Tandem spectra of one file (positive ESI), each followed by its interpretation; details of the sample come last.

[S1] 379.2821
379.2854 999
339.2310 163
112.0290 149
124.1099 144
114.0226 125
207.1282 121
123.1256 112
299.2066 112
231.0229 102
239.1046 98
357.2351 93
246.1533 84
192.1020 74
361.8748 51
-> Best ion formula, uncertain: C23H39O4+. This scan alone may not settle the call. Much of the strong signal is not assigned to this ion. Retention time: 6.4 min.

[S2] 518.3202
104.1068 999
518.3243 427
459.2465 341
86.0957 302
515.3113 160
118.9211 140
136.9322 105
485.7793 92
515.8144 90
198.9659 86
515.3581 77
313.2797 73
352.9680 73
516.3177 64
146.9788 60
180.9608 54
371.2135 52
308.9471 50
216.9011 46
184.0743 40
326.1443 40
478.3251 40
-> Tentatively the lipid LPC 16:0 (C24H50NO7P, [M+Na]+). Retention time: 4.8 min.
Peak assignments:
  m/z 86.0957 C5H12N+
  m/z 104.1068 C5H14NO+
  m/z 184.0743 C12H10NO+
  m/z 459.2465 C21H41NaO7P+ (loss of C3H9N)

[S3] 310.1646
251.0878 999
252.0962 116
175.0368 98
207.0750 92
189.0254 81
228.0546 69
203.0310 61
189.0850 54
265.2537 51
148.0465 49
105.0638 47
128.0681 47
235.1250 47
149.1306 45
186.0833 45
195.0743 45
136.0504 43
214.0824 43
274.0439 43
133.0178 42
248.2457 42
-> Ion formula C16H24NO5+; adduct and structure open. This scan alone may not settle the call. Much of the strong signal is not assigned to this ion. Retention time: 2.4 min.

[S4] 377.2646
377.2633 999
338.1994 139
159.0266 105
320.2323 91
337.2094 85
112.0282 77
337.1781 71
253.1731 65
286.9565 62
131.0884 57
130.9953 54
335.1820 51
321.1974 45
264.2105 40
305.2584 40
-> Best ion formula, uncertain: C21H38NaO4+. This scan alone may not settle the call. Retention time: 5.8 min.

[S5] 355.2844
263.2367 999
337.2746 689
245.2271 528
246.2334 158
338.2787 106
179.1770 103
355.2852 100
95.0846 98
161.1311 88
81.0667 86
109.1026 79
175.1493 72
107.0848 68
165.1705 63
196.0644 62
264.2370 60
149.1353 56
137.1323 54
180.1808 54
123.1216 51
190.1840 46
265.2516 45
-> Probably MG 18:2, C21H38O4, as [M+H]+. Retention time: 5.9 min.
Peak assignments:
  m/z 95.0846 C7H11+
  m/z 107.0848 C8H11+
  m/z 137.1323 C10H17+
  m/z 161.1311 C12H17+ (loss of C9H22O4)
  m/z 245.2271 C18H29+ (loss of C3H10O4)
  m/z 246.2334 C18H30+•
  m/z 263.2367 C18H31O+ (loss of C3H8O3)
  m/z 265.2516 C18H33O+ (loss of C3H6O3)
  m/z 337.2746 C21H37O3+ (loss of H2O)
  m/z 355.2852 precursor

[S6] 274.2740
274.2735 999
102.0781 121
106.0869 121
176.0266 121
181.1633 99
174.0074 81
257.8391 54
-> Ion formula C16H36NO2+; adduct and structure open. Retention time: 3.6 min.

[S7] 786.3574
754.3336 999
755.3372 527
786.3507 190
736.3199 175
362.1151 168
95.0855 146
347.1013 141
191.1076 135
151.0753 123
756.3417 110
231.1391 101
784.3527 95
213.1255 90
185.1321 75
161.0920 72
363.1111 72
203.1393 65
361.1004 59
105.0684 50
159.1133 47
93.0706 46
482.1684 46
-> [M+H]+ of C43H51N3O11; probably Rifaximin, COC1C=COC2(C)Oc3c(C)c(O)c4c(O)c(c5c(nc6cc(C)ccn65)c4c3C2=O)NC(=O)C(C)=CC=CC(C)C(O)C(C)C(O)C(C)C(OC(C)=O)C1C or a near isomer. Retention time: 3.6 min.
Chance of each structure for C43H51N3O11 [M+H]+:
  Rifaximin, COC1C=COC2(C)Oc3c(C)c(O)c4c(O)c(c5c(nc6cc(C)ccn65)c4c3C2=O)NC(=O)C(C)=CC=CC(C)C(O)C(C)C(O)C(C)C(OC(C)=O)C1C (0.47)
  COC1C=COC2(C)Oc3c(C)c(O)c4c(c3C2=O)C(N)=C(Nc2ccccc2)C(=NC(=O)C(C)=CC=CC(C)C(O)C(C)C(O)C(C)C(OC(C)=O)C1C)C4=O (0.24)
  CCc1ccn2c(c1)nc1c3c4c5cc(O)c3c(O)c(c12)NC(=O)C(C)=CC=CC(C)C(O)C(C)C(O)C(C)C(OC(C)=O)C(C)C(OC)C=COC(C)(O5)C4=O (0.04)
  none of these (0.25)
Peak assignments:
  m/z 93.0706 C7H9+
  m/z 95.0855 C7H11+
  m/z 151.0753 C9H11O2+
  m/z 161.0920 C6H13N2O3+
  m/z 185.1321 C14H17+
  m/z 203.1393 C9H19N2O3+
  m/z 347.1013 C20H15N2O4+
  m/z 362.1151 C25H16NO2+
  m/z 363.1111 C24H15N2O2+
  m/z 482.1684 C28H24N3O5+
  m/z 736.3199 C42H46N3O9+ (loss of CH6O2)
  m/z 754.3336 C42H48N3O10+ (loss of CH4O)
  m/z 755.3372 C42H49N3O10+•
  m/z 786.3507 precursor

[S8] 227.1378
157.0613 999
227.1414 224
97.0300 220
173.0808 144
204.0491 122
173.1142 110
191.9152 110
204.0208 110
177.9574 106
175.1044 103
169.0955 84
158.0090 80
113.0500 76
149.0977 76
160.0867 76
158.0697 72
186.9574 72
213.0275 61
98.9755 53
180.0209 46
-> Ion formula C11H19N2O3+; adduct and structure open. This scan alone may not settle the call. Retention time: 3.0 min.

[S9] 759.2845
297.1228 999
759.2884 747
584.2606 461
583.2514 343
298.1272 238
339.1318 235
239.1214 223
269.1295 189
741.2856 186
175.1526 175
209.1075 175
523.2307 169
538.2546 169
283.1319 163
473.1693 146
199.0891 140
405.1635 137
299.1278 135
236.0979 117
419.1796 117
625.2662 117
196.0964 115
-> Mass differences fit C6H8O6 to 583.2514. Retention time: 3.2 min.

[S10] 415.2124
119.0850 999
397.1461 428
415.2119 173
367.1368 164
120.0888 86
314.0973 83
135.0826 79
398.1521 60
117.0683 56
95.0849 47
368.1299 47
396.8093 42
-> Likely formula C24H30O6 ([M+H]+, ion C24H31O6+). Retention time: 4.0 min.
Peak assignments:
  m/z 95.0849 C7H11+
  m/z 119.0850 C9H11+
  m/z 415.2119 precursor

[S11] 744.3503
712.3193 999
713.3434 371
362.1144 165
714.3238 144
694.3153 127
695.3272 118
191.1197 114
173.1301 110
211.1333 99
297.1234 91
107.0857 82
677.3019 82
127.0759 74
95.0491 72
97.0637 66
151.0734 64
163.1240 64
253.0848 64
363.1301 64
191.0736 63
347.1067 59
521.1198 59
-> Best ion formula, uncertain: C41H50N3O10+. This scan alone may not settle the call. Retention time: 3.4 min.
Chance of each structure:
  COC1C=COC2(C)Oc3c(C)c(O)c4c(O)c(c5c(nc6cc(C)ccn65)c4c3C2=O)NC(=O)C(C)=CC=CC(C)C(O)C(C)C(O)C(C)C(O)C1C as [M+H]+ (0.28)
  COC1C=COC2(C)Oc3c(C)c(O)c4c(O)c(c5c([nH]c6cc(C)cc[n+]65)c4c3C2=O)NC(=O)C(C)=CC=CC(C)C(O)C(C)C(O)C(C)C(O)C1C as [M]+ (0.03)
  none of these (0.69)
Peak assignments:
  m/z 95.0491 C6H7O+
  m/z 97.0637 C6H9O+
  m/z 107.0857 C8H11+
  m/z 127.0759 C7H11O2+
  m/z 211.1333 C12H19O3+
  m/z 253.0848 C16H13O3+
  m/z 297.1234 C17H17N2O3+
  m/z 521.1198 C26H21N2O10+
  m/z 677.3019 C37H45N2O10+ (loss of C4H5N)
  m/z 712.3193 C40H46N3O9+ (loss of CH4O)

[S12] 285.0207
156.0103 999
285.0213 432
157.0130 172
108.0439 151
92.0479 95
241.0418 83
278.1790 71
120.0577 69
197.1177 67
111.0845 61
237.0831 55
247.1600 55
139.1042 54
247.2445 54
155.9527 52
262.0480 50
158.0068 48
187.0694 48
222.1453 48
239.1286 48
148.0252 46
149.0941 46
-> Tentatively Sulfachloropyridazine, Nc1ccc(S(=O)(=O)Nc2ccc(Cl)nn2)cc1 (C10H9ClN4O2S, [M+H]+). Likely class: Benzene and substituted derivatives. Retention time: 2.5 min.
Chance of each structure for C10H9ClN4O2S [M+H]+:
  Sulfachloropyridazine, Nc1ccc(S(=O)(=O)Nc2ccc(Cl)nn2)cc1 (0.58)
  Sulfaclozine, Nc1ccc(S(=O)(=O)Nc2cncc(Cl)n2)cc1 (0.35)
  none of these (0.07)
Peak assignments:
  m/z 108.0439 C6H6NO+ (loss of C4H4ClN3OS)
  m/z 156.0103 C6H6NO2S+ (loss of C4H4ClN3)
  m/z 285.0213 precursor

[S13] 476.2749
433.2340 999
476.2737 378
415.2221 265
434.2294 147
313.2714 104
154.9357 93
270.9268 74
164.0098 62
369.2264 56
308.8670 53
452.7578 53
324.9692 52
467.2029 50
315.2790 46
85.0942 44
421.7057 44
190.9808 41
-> Best ion formula, uncertain: C21H44NNaO7P+. This scan alone may not settle the call. Retention time: 4.7 min.

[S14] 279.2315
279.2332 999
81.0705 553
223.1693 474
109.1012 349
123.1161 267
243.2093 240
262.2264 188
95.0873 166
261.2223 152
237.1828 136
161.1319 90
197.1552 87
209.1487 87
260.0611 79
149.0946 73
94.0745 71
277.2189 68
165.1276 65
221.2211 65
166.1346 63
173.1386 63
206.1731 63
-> Ranked ion formulas (unconfirmed): C18H31O2+, score 0.93. If C18H31O2+: fragments: 243.2093 C18H27+, 237.1828 C15H25O2+, 223.1693 C14H23O2+, 165.1276 C11H17O+, 161.1319 C12H17+, 149.0946 C10H13O+, 123.1161 C9H15+, 109.1012 C8H13+, 81.0705 C6H9+. Mass differences fit 2 H2O to 243.2093, C3H6 to 237.1828, C4H8 to 223.1693. Retention time: 6.0 min.

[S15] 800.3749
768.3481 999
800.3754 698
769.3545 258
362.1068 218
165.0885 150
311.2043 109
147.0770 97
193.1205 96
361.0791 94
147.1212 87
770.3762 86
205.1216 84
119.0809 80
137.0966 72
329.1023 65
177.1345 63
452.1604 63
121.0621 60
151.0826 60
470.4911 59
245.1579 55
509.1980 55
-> Best ion formula, uncertain: C44H54N3O11+. This scan alone may not settle the call. Retention time: 4.1 min.
Chance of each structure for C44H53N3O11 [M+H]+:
  COC1C=COC2(C)COc3c(C)c(O)c4c(O)c(c5c(nc6cc(C)ccn65)c4c3C2=O)NC(=O)C(C)=CC=CC(C)C(O)C(C)C(O)C(C)C(OC(C)=O)C1C (0.14)
  none of these (0.86)
Peak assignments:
  m/z 119.0809 C4H11N2O2+
  m/z 137.0966 C9H13O+
  m/z 165.0885 C8H11N3O+•
  m/z 205.1216 C13H17O2+
  m/z 311.2043 C14H31O7+
  m/z 329.1023 C18H17O6+
  m/z 361.0791 C20H13N2O5+
  m/z 362.1068 C14H20NO10+
  m/z 452.1604 C27H22N3O4+
  m/z 509.1980 C25H33O11+
  m/z 768.3481 C43H50N3O10+ (loss of CH4O)
  m/z 769.3545 C43H51N3O10+•
  m/z 800.3754 precursor

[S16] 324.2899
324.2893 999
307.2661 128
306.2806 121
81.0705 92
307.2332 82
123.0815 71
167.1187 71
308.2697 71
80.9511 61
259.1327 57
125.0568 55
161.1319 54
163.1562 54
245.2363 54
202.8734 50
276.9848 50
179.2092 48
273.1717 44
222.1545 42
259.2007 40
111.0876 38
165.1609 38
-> Ion formula C20H38NO2+; adduct and structure open. Retention time: 5.5 min.

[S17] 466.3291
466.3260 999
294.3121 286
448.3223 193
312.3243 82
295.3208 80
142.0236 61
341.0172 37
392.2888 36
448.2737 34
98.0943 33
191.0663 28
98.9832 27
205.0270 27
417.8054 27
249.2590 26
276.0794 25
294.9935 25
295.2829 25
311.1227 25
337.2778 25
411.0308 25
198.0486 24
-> Ion formula C23H49NO6P+; adduct and structure open. Retention time: 5.6 min.

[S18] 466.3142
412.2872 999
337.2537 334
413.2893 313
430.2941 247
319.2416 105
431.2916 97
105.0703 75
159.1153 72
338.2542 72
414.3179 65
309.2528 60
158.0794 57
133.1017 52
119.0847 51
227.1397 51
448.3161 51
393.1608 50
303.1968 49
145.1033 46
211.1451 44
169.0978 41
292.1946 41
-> Ion formula C26H44NO6+; adduct and structure open. This scan alone may not settle the call. Retention time: 3.2 min.

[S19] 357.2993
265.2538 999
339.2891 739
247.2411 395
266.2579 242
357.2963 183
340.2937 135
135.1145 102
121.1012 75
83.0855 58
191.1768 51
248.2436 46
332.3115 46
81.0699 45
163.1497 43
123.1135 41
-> Ion formula C21H41O4+; adduct and structure open. This scan alone may not settle the call. Retention time: 6.4 min.

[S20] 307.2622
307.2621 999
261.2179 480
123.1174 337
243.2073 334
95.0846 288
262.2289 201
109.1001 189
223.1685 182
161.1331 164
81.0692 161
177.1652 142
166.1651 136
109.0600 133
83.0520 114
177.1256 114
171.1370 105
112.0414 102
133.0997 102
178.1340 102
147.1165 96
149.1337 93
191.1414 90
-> Ion formula C20H35O2+; adduct and structure open. Retention time: 6.1 min.

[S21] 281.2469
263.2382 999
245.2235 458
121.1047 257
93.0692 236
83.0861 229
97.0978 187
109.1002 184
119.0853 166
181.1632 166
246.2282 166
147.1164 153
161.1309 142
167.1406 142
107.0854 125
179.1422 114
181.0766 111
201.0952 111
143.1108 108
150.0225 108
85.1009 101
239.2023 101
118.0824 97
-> Ion formula C18H33O2+; adduct and structure open. Retention time: 6.4 min.

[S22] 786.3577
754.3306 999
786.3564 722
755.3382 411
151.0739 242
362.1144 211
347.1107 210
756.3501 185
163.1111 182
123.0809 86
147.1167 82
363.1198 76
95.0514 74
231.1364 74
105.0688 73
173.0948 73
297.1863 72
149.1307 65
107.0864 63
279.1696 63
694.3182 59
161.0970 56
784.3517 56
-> [M+H]+ of C43H51N3O11; probably Rifaximin, COC1C=COC2(C)Oc3c(C)c(O)c4c(O)c(c5c(nc6cc(C)ccn65)c4c3C2=O)NC(=O)C(C)=CC=CC(C)C(O)C(C)C(O)C(C)C(OC(C)=O)C1C or a near isomer. Retention time: 4.2 min.
Chance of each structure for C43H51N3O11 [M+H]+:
  Rifaximin, COC1C=COC2(C)Oc3c(C)c(O)c4c(O)c(c5c(nc6cc(C)ccn65)c4c3C2=O)NC(=O)C(C)=CC=CC(C)C(O)C(C)C(O)C(C)C(OC(C)=O)C1C (0.48)
  COC1C=COC2(C)Oc3c(C)c(O)c4c(c3C2=O)C(N)=C(Nc2ccccc2)C(=NC(=O)C(C)=CC=CC(C)C(O)C(C)C(O)C(C)C(OC(C)=O)C1C)C4=O (0.13)
  CCc1ccn2c(c1)nc1c3c4c5cc(O)c3c(O)c(c12)NC(=O)C(C)=CC=CC(C)C(O)C(C)C(O)C(C)C(OC(C)=O)C(C)C(OC)C=COC(C)(O5)C4=O (0.05)
  none of these (0.34)
Peak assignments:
  m/z 105.0688 C8H9+
  m/z 123.0809 C8H11O+
  m/z 147.1167 C11H15+
  m/z 151.0739 C9H11O2+
  m/z 163.1111 C11H15O+
  m/z 173.0948 C12H13O+
  m/z 231.1364 C15H19O2+
  m/z 279.1696 C15H23N2O3+
  m/z 347.1107 C18H19O7+
  m/z 694.3182 C38H48NO11+ (loss of C5H4N2)
  m/z 754.3306 C42H48N3O10+ (loss of CH4O)
  m/z 755.3382 C42H49N3O10+•
  m/z 756.3501 C42H50N3O10+ (loss of CH2O)

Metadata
Species: Homo sapiens
Mass spectrometer: maXis
Clinical group: liver cirrhosis
Method: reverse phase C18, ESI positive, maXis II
Extract: methanol-water (1:1)
Material: feces
Title: twin study
